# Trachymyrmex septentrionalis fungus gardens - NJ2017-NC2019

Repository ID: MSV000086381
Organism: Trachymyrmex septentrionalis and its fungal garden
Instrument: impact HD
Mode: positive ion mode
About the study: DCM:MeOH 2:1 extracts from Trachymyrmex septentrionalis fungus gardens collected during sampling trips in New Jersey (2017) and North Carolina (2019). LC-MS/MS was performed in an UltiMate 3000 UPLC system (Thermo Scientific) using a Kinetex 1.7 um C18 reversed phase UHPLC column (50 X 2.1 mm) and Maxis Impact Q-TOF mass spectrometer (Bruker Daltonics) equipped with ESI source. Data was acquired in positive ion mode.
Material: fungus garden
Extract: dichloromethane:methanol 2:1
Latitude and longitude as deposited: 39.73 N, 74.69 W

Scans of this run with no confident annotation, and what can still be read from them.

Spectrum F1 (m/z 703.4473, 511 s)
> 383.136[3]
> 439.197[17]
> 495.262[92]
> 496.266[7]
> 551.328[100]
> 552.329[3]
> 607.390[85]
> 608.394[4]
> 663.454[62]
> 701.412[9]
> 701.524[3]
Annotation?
Ion formula probably C42H65NaO5P+. Confidence 0.87.
Peak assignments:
  663.454 C42H64O4P+
  495.262 C28H41NaO4P+

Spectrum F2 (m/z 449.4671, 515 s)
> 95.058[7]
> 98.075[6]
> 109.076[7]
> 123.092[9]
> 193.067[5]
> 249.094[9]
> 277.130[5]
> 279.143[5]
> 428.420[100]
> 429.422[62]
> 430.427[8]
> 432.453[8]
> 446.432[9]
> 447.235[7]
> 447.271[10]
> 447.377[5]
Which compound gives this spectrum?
Low-mass fragments fit 123.092 C7H11N2+, 109.076 C6H9N2+. No confident formula. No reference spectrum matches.

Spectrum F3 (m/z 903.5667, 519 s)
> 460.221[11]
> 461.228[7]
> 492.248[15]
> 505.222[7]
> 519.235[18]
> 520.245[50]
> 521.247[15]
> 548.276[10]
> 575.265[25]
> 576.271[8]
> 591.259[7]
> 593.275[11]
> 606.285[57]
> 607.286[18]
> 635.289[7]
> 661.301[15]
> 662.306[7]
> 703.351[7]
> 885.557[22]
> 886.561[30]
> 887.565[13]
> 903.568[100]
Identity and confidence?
Ion formula probably C55H75N4O7+. This scan alone may not settle the call. Confidence 0.59.
Peak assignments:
  903.568 precursor
  886.561 C55H74N4O6+•
  703.351 C44H49NO7+•
  661.301 C39H41N4O6+
  635.289 C39H41NO7+•
  606.285 C38H40NO6+
  593.275 C35H37N4O5+
  591.259 C35H35N4O5+
  575.265 C35H35N4O4+
  548.276 C31H38N3O6+
  520.245 C29H34N3O6+
  519.235 C29H33N3O6+•
  492.248 C28H34N3O5+
  460.221 C24H32N2O7+•

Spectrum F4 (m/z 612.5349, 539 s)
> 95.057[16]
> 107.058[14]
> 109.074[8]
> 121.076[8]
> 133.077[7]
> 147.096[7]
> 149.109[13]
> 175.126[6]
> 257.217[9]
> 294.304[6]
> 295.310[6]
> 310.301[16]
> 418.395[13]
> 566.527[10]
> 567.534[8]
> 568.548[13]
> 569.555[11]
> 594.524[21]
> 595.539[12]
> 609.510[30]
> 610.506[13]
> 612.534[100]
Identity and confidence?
Neutral losses: H2O to 594.524, CH2O2 to 566.527. Low-mass fragments fit 121.076 C7H9N2+. No confident formula. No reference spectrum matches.

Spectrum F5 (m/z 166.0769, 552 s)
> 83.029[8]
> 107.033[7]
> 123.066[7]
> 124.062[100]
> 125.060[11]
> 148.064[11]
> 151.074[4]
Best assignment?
No confident formula. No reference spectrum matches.
